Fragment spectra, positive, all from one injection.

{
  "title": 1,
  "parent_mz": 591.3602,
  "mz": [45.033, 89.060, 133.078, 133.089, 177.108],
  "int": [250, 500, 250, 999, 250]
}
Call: Likely HO-PEG13-OH, OCCOCCOCCOCCOCCOCCOCCOCCOCCOCCOCCOCCOCCO (C26H54O14, [M+H]+). RT 127 s.

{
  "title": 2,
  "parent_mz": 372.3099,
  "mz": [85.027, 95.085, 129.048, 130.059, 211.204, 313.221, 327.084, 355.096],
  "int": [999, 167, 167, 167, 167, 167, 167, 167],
  "label": ["C4H5O2+", "C7H11+", "", "", "C14H27O+", "", "", ""]
}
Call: Best ion formula, uncertain: C21H42NO4+. A better scan would help confirm this. (p = 0.70). RT 127 s.

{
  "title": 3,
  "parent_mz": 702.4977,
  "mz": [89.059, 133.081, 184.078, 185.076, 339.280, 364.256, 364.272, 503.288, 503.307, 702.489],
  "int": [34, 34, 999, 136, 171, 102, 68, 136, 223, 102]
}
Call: Best ion formula, uncertain: C34H72NO13+. The call may need more than this one scan. Some main peaks are unassigned, so the spectrum may be mixed. RT 126 s.

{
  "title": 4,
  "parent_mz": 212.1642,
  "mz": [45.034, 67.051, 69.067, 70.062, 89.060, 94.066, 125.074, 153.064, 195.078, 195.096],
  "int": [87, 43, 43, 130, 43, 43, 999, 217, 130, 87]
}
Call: Best ion formula, uncertain: C12H22NO2+. Another ion of the same compound would help confirm this. Some main peaks are unassigned, so the spectrum may be mixed. The spectrum may be mixed. RT 128 s.

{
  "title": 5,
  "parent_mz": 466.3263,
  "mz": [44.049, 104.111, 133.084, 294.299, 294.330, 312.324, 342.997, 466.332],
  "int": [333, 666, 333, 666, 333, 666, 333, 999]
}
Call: Best ion formula, uncertain: C23H49NO6P+. A better scan would help confirm this. RT 126 s.

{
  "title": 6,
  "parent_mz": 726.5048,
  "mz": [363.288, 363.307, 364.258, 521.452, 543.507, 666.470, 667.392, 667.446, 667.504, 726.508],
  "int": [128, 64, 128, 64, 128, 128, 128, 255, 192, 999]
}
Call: Best ion formula, uncertain: C38H74NNaO8P+. Another ion of the same compound would help confirm this. (p = 0.82) The spectrum may be mixed. RT 128 s.

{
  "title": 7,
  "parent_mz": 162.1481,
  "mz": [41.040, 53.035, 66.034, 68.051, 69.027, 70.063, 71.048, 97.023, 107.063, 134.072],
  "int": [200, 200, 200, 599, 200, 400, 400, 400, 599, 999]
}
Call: No confident match or formula. The spectrum may be mixed. RT 127 s.

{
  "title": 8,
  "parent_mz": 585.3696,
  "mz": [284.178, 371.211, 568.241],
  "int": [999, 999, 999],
  "label": ["", "C18H32N2O4P+", ""]
}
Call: Best ion formula, uncertain: C30H54N2O7P+. Another ion of the same compound would help confirm this. (p = 0.63) The spectrum may be mixed. RT 128 s.

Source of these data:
Source: Homo sapiens
MS platform: ABI Sciex 6600 TripleTOF
Strain: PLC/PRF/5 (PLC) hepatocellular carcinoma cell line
Material: Cultured cells
Genotype: wild type
Run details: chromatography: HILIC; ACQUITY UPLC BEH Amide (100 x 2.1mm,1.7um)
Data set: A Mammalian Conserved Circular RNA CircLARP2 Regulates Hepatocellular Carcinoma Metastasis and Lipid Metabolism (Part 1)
